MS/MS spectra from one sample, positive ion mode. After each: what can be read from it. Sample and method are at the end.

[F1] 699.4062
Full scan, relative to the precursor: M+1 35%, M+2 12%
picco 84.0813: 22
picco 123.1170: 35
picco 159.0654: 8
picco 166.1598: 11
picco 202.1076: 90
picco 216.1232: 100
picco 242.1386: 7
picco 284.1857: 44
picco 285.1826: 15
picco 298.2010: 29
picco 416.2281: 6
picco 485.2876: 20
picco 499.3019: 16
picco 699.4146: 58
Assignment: Small ions: 166.1598 C11H20N+, 123.1170 C9H15+, 84.0813 C5H10N+. RT 1.3 min.

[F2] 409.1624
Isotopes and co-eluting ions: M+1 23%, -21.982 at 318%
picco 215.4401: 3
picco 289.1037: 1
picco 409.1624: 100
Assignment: Composition C22H26NaO6+; not identified further. Another ion of the same compound would help confirm this. RT 1.3 min.

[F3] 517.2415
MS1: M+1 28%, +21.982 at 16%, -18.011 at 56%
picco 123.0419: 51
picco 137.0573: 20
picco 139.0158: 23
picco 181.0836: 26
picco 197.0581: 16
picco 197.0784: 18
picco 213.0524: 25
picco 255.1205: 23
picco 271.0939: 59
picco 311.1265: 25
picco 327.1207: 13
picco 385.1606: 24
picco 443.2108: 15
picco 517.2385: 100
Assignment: Not annotated. RT 1.3 min.

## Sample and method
Sample origin: Danio rerio
MS platform: Thermo Q Exactive HF-X Orbitrap
Method: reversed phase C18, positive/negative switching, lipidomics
Material: muscle
Time: 4 weeks
Genotype: wild type
Sample: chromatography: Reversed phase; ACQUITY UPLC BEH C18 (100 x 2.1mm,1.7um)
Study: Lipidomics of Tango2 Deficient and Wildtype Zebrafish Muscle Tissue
